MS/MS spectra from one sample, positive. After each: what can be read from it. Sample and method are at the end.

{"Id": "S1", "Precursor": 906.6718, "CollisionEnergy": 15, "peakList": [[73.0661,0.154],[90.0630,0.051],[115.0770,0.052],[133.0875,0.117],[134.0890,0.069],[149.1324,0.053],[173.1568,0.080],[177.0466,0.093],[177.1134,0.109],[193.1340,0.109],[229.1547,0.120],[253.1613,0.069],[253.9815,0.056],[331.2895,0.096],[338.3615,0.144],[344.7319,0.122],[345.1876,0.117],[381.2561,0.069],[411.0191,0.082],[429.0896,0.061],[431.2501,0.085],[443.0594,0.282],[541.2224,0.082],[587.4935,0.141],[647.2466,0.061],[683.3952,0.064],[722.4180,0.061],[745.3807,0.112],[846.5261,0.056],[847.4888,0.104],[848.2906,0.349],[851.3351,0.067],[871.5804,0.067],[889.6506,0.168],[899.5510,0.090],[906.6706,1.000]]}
Losses from the precursor: NH3 to 889.6506. Low-mass fragments fit 149.1324 C11H17+, 73.0661 C4H9O+. Eluted at 1296 s.

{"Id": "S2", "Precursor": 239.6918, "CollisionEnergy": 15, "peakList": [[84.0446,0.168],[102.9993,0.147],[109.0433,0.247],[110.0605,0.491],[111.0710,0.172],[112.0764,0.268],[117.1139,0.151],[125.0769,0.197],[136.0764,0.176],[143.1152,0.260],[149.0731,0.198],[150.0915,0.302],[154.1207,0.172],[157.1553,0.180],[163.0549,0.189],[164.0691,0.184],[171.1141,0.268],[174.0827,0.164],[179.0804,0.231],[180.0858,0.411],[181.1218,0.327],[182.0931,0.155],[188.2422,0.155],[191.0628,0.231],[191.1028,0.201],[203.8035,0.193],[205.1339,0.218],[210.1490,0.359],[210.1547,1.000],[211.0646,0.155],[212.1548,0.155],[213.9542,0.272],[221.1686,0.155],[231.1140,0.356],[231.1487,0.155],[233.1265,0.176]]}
Unknown. Eluted at 1296 s.

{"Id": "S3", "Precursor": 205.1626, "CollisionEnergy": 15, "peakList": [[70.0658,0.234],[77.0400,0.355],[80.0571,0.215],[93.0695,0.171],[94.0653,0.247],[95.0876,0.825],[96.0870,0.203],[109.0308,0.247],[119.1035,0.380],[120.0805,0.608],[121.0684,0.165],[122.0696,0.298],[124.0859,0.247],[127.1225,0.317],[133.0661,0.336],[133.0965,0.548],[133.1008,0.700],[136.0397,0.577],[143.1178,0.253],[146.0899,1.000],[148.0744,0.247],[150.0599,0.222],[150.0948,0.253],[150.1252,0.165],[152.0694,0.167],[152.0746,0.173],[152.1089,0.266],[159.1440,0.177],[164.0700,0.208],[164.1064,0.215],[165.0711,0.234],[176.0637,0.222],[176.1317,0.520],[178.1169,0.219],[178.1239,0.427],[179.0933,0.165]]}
Losses from the precursor: C3H9N to 146.0899. Low-mass fragments fit 146.0899 C5H12N3O2+. Eluted at 1297 s.

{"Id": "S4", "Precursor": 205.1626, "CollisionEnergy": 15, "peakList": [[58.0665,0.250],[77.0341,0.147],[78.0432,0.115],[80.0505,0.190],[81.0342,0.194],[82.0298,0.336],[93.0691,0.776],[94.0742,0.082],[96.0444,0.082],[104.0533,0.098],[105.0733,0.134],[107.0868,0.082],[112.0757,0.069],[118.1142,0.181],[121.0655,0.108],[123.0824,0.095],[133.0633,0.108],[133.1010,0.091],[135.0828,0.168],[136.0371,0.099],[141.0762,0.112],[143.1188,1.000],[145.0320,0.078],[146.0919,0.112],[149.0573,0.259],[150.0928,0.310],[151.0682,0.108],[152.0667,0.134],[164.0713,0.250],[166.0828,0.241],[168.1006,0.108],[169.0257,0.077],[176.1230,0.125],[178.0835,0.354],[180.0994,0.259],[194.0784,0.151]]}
Not annotated. Eluted at 1298 s.

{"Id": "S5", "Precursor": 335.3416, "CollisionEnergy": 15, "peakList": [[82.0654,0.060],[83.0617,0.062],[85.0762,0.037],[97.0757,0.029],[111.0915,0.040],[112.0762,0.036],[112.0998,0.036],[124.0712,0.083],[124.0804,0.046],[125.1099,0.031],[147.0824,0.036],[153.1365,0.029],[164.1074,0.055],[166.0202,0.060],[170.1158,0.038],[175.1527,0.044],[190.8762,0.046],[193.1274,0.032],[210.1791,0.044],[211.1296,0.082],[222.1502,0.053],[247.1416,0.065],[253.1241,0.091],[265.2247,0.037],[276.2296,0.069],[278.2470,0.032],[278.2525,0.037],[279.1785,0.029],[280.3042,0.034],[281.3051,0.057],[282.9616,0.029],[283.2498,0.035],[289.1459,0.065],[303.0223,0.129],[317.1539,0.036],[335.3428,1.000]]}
Low-mass fragments fit 85.0762 C4H9N2+, 83.0617 C4H7N2+, 82.0654 C5H8N+. Eluted at 1298 s.

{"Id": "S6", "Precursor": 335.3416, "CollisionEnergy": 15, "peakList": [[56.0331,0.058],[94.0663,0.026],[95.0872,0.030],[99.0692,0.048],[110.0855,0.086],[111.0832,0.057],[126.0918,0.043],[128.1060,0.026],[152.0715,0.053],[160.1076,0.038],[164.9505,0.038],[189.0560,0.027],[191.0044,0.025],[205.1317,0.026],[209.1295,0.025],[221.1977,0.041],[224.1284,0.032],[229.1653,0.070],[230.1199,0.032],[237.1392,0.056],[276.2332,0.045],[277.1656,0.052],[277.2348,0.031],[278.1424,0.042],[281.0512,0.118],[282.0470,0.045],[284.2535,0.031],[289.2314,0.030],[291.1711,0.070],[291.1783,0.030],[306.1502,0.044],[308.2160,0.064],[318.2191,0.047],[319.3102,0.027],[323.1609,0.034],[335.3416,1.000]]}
Low-mass fragments fit 94.0663 C6H8N+. Eluted at 1299 s.

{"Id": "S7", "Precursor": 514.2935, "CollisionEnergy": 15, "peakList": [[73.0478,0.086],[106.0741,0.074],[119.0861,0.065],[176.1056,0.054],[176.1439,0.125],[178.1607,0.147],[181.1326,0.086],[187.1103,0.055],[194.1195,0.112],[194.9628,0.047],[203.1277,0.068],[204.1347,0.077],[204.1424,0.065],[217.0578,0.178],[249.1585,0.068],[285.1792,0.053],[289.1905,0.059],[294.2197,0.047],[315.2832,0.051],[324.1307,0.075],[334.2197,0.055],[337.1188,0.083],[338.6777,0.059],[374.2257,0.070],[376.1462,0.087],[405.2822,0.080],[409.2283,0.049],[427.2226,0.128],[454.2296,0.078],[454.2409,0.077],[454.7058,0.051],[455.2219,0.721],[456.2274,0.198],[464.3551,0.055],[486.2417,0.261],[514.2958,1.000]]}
Losses from the precursor: C3H9N to 455.2219. Eluted at 1299 s.

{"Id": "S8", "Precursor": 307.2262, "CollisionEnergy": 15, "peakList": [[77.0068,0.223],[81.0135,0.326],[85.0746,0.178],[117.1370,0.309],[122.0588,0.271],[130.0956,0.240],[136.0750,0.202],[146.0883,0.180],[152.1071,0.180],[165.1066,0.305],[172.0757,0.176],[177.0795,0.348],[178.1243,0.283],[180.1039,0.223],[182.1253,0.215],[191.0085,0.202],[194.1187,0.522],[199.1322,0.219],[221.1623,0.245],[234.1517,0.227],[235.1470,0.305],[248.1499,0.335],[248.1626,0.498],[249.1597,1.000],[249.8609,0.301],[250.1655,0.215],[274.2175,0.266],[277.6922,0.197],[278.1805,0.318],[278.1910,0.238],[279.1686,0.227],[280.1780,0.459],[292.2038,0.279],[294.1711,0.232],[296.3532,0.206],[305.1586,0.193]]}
Losses from the precursor: C3H9N to 248.1499. Low-mass fragments fit 117.1370 C6H17N2+, 85.0746 C4H9N2+. The spectrum may be mixed. Eluted at 1302 s.

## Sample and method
MS platform: Waters SYNAPT G2-S
